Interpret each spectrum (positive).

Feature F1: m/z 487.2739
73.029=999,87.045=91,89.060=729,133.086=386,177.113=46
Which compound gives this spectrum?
Best ion formula, uncertain: C21H43O12+. Confidence 0.54. Retention 0.2 min.
Peak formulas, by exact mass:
- m/z 177.113 C8H17O4+
- m/z 133.086 C6H13O3+
- m/z 89.060 C4H9O2+
- m/z 87.045 C4H7O2+
- m/z 73.029 C3H5O2+
Candidates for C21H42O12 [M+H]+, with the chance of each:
- 0.14 O=COCCOCCOCCOCCOCCOCCOCCOCCOCCOCCO (in silico)
- 0.86 none of these

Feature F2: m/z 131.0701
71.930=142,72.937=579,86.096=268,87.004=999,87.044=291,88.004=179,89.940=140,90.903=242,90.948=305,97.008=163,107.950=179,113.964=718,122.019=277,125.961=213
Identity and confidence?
Low-mass fragments fit 87.044 C4H7O2+. No formula scored well. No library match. Retention 0.2 min.

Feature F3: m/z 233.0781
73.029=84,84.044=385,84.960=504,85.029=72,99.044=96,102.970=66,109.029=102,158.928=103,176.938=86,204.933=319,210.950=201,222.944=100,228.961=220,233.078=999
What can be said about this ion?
Ion formula C11H14NaO4+; adduct and structure open. Another ion of the same compound would help confirm this. Retention 0.2 min.

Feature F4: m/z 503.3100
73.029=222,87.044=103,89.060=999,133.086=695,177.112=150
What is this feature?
Low-mass fragments fit 133.086 C6H13O3+, 89.060 C4H9O2+, 87.044 C4H7O2+, 73.029 C3H5O2+. Candidate ion formulas, none certain: C28H43N2O6+ (75% of fragment height). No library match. Retention 0.2 min.

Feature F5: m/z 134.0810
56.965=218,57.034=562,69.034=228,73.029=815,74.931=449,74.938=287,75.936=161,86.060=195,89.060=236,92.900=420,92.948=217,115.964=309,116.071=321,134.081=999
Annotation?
Ion formula C5H12NO3+; adduct and structure open. Retention 0.2 min.

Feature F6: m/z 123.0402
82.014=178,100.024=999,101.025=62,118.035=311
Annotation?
Likely magnesium adduct ion: MgC4H7N2O+. Confidence 0.89. Retention 0.2 min.

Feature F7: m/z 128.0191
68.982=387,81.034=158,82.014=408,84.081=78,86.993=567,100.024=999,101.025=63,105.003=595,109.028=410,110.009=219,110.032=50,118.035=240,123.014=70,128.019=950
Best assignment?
Likely magnesium adduct ion: MgC3H6NO3+. Confidence 0.73. Retention 0.2 min.

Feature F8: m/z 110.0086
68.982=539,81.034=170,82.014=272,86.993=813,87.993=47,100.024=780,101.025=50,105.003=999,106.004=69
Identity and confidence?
Likely magnesium adduct ion: MgC3H4NO2+. Confidence 0.96. Retention 0.2 min.

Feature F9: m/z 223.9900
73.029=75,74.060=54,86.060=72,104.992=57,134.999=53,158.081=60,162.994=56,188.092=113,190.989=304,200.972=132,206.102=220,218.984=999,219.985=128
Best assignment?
Reads as inorganic or metal-containing ion. A better scan would help confirm this. Confidence 0.78. Retention 0.2 min.

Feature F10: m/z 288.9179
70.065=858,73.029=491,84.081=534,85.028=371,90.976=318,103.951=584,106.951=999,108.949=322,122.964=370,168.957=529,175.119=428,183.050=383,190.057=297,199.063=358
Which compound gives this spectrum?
Reads as inorganic or metal-containing ion. A better scan would help confirm this. Confidence 0.55. Retention 0.2 min.

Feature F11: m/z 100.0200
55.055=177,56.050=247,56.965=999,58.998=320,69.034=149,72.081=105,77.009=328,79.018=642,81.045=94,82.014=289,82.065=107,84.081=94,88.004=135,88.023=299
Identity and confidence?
No formula scored well. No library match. Retention 0.2 min.

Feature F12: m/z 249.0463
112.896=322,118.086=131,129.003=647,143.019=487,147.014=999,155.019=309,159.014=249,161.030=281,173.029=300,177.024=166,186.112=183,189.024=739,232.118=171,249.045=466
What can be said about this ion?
Precursor loses C2H4O2 to 189.024. No formula scored well. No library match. Retention 0.3 min.

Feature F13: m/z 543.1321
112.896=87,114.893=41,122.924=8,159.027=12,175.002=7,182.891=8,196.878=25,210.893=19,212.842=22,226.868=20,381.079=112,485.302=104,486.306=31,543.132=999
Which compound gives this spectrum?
Ion formula C21H28NaO15+; adduct and structure open. A better scan would help confirm this. Retention 0.3 min.

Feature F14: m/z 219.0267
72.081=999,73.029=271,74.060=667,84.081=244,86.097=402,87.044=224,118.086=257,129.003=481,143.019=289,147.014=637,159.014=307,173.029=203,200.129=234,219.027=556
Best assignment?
Low-mass fragments fit 74.060 C3H8NO+, 73.029 C3H5O2+. No formula scored well. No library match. Retention 0.3 min.

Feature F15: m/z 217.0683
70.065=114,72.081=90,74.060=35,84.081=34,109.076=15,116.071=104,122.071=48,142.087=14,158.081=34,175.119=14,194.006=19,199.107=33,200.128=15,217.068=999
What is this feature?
Low-mass fragments fit 122.071 C6H8N3+, 109.076 C6H9N2+, 74.060 C3H8NO+, 70.065 C4H8N+. No formula scored well. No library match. Retention 0.3 min.

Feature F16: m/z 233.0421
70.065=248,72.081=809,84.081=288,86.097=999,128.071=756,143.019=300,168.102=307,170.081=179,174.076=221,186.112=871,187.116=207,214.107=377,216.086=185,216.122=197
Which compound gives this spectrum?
Low-mass fragments fit 128.071 C6H10NO2+, 84.081 C5H10N+, 72.081 C4H10N+, 70.065 C4H8N+. No formula scored well. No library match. Retention 0.3 min.

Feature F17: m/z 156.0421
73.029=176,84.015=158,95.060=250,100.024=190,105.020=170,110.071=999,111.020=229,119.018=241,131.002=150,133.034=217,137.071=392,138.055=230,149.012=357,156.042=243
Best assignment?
Best ion formula, uncertain: C3H11NO4P+. A better scan would help confirm this. Much of the strong signal is not assigned to this ion. Retention 0.3 min.

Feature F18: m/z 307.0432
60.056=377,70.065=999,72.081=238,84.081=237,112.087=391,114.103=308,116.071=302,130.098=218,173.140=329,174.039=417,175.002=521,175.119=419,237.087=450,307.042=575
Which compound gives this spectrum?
Precursor loses C5H8O4 to 175.002. Low-mass fragments fit 116.071 C5H10NO2+, 112.087 C5H10N3+, 84.081 C5H10N+, 72.081 C4H10N+, 70.065 C4H8N+. No formula scored well. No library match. Retention 0.3 min.

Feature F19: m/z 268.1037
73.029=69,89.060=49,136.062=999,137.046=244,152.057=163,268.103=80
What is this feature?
Tentatively Adenosine, Nc1ncnc2c1ncn2C1OC(CO)C(O)C1O (C10H13N5O4, [M+H]+). Likely class: Purine nucleosides. Confidence 0.66. Retention 0.3 min.
Peak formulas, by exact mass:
- m/z 268.103 C10H14N5O4+ precursor
- m/z 152.057 C5H6N5O+
- m/z 137.046 C5H5N4O+
- m/z 136.062 C5H6N5+
- m/z 89.060 C4H9O2+
- m/z 73.029 C3H5O2+
Candidates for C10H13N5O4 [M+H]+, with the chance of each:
- 0.66 Adenosine, Nc1ncnc2c1ncn2C1OC(CO)C(O)C1O
- 0.34 none of these

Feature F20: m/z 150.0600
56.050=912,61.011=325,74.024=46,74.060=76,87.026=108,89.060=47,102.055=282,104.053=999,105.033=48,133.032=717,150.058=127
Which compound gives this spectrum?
Ion C5H12NO2S+, likely [M+H]+ of C5H11NO2S; structure open. Confidence 0.86. Retention 0.3 min.
Peak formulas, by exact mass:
- m/z 150.058 C5H12NO2S+ precursor
- m/z 133.032 C5H9O2S+ (NH3 lost)
- m/z 104.053 C4H10NS+ (CH2O2 lost)
- m/z 102.055 C4H8NO2+ (CH4S lost)
- m/z 89.060 C4H9O2+ (CH3NS lost)
- m/z 87.026 C4H7S+ (CH5NO2 lost)
- m/z 74.060 C3H8NO+ (C2H4OS lost)
- m/z 74.024 C2H4NO2+ (C3H8S lost)
- m/z 61.011 C2H5S+ (C3H7NO2 lost)
- m/z 56.050 C3H6N+ (C2H6O2S lost)
Candidates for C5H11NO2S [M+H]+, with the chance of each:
- 0.15 Methionine, CSCCC(N)C(=O)O
- 0.85 none of these

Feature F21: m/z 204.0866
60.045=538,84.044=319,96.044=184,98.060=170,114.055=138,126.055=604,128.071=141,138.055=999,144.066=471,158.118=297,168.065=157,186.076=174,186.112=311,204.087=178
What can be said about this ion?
[M+H-H2O]+ of C8H15NO6; a weak lead is N-acetylglucosamine, CC(=O)NC1C(O)OC(CO)C(O)C1O or something close to it. Confidence 0.61. Retention 0.3 min.
Peak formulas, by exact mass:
- m/z 204.087 C8H14NO5+ precursor
- m/z 186.076 C8H12NO4+ (H2O lost)
- m/z 168.065 C8H10NO3+ (2 H2O lost)
- m/z 144.066 C6H10NO3+ (C2H4O2 lost)
- m/z 138.055 C7H8NO2+ (CH6O3 lost)
- m/z 128.071 C6H10NO2+ (C2H4O3 lost)
- m/z 126.055 C6H8NO2+ (C2H6O3 lost)
- m/z 114.055 C5H8NO2+ (C3H6O3 lost)
- m/z 98.060 C5H8NO+
- m/z 96.044 C5H6NO+
- m/z 84.044 C4H6NO+
- m/z 60.045 C2H6NO+
Candidates, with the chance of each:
- 0.23 N-acetylglucosamine, CC(=O)NC1C(O)OC(CO)C(O)C1O as [M+H-H2O]+
- 0.03 CC(=O)NC1C2COC(O2)C(O)C1O as [M+H]+
- 0.74 none of these

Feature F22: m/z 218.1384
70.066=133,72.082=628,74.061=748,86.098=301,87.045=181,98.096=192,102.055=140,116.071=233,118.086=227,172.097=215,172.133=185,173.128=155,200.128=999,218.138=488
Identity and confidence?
Ion formula C10H20NO4+; adduct and structure open. A better scan would help confirm this. Confidence 0.98. Retention 0.4 min.
Peak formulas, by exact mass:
- m/z 218.138 C10H20NO4+ precursor
- m/z 200.128 C10H18NO3+ (H2O lost)
- m/z 172.133 C9H18NO2+ (CH2O2 lost)
- m/z 172.097 C8H14NO3+ (C2H6O lost)
- m/z 118.086 C5H12NO2+
- m/z 116.071 C5H10NO2+
- m/z 102.055 C4H8NO2+
- m/z 98.096 C6H12N+

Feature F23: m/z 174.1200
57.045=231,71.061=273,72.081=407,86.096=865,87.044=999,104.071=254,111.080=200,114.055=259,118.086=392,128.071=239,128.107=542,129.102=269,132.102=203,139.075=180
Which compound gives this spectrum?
No formula scored well. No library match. Retention 0.4 min.

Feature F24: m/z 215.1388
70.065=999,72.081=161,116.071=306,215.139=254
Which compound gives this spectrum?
Ion C10H19N2O3+, likely [M+H]+ of C10H18N2O3; structure open. Likely class: Carboxylic acids and derivatives. Confidence 0.98. Retention 0.4 min.
Peak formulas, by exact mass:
- m/z 215.139 C10H19N2O3+ precursor
- m/z 116.071 C5H10NO2+ (C5H9NO lost)
- m/z 72.081 C4H10N+
- m/z 70.065 C4H8N+
Candidates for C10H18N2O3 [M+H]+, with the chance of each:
- 0.11 H-Pro-Val-OH, CC(C)C(NC(=O)C1CCCN1)C(=O)O
- 0.89 none of these

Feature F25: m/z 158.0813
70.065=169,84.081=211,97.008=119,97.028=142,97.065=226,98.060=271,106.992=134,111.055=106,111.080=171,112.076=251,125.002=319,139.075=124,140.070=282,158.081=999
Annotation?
Ion formula C7H12NO3+; adduct and structure open. Confidence 0.99. Retention 0.4 min.
Peak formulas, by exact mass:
- m/z 158.081 C7H12NO3+ precursor
- m/z 140.070 C7H10NO2+ (H2O lost)
- m/z 112.076 C6H10NO+ (CH2O2 lost)
- m/z 98.060 C5H8NO+ (C2H4O2 lost)
- m/z 97.065 C6H9O+ (CH3NO2 lost)
- m/z 97.028 C5H5O2+ (C2H7NO lost)
- m/z 84.081 C5H10N+ (C2H2O3 lost)
- m/z 70.065 C4H8N+ (C3H4O3 lost)
Candidates, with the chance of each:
- 0.33 Paramethadione, CCC1(C)OC(=O)N(C)C1=O as [M+H]+
- 0.05 2-aminoheptanedioic acid, NC(CCCCC(=O)O)C(=O)O as [M+H-H2O]+
- 0.03 O=C1CCC2COC(O)CN12 as [M+H]+
- 0.59 none of these

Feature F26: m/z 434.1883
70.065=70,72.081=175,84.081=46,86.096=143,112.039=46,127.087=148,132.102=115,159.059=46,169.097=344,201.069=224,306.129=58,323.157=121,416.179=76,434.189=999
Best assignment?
Ion C17H32N5O4S2+, likely [M+H]+ of C17H31N5O4S2; structure open. Confidence 0.86. Retention 0.4 min.
Peak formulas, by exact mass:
- m/z 434.189 C17H32N5O4S2+ precursor
- m/z 416.179 C17H30N5O3S2+ (H2O lost)
- m/z 323.157 C12H27N4O2S2+
- m/z 306.129 C12H24N3O2S2+
- m/z 169.097 C8H13N2O2+
- m/z 159.059 C6H11N2OS+
- m/z 132.102 C6H14NO2+
- m/z 127.087 C6H11N2O+
- m/z 112.039 C5H6NO2+
- m/z 86.096 C5H12N+
- m/z 84.081 C5H10N+
- m/z 72.081 C4H10N+
- m/z 70.065 C4H8N+

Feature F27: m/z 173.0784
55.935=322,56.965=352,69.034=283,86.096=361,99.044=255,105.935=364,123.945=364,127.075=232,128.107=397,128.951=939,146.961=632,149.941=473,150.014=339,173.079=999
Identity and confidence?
Low-mass fragments fit 99.044 C5H7O2+. No formula scored well. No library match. Retention 0.4 min.

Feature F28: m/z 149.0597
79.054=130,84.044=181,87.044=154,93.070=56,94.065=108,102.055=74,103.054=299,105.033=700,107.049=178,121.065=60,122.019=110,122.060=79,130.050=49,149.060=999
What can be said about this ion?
Ion C9H9O2+, likely [M+H]+ of C9H8O2; structure open. Confidence 0.90. Retention 0.4 min.
Peak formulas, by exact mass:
- m/z 149.060 C9H9O2+ precursor
- m/z 121.065 C8H9O+ (CO lost)
- m/z 107.049 C7H7O+ (C2H2O lost)
- m/z 105.033 C7H5O+ (C2H4O lost)
- m/z 103.054 C8H7+ (CH2O2 lost)
- m/z 93.070 C7H9+ (C2O2 lost)
- m/z 79.054 C6H7+ (C3H2O2 lost)
Candidates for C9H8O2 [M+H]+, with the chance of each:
- 0.13 3-Isochromanone, O=C1Cc2ccccc2CO1
- 0.87 none of these

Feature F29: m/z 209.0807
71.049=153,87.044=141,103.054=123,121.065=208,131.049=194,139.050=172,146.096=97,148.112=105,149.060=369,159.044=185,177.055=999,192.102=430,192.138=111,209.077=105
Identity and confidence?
Ion C11H13O4+, likely [M+H]+ of C11H12O4; structure open. Confidence 0.84. Retention 0.4 min.
Peak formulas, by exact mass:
- m/z 177.055 C10H9O3+ (CH4O lost)
- m/z 159.044 C10H7O2+ (CH6O2 lost)
- m/z 149.060 C9H9O2+ (C2H4O2 lost)
- m/z 131.049 C9H7O+ (C2H6O3 lost)
- m/z 121.065 C8H9O+ (C3H4O3 lost)
- m/z 103.054 C8H7+
- m/z 87.044 C4H7O2+
- m/z 71.049 C4H7O+

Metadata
Source given for the study: environmental samples
Instrument: Q Exactive
Study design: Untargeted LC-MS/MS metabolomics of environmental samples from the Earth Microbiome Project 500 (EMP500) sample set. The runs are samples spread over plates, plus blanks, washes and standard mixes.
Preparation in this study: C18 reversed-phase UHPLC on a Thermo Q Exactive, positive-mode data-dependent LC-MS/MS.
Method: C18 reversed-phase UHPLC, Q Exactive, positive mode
Study: EMP 500 Metabolomics
Accession: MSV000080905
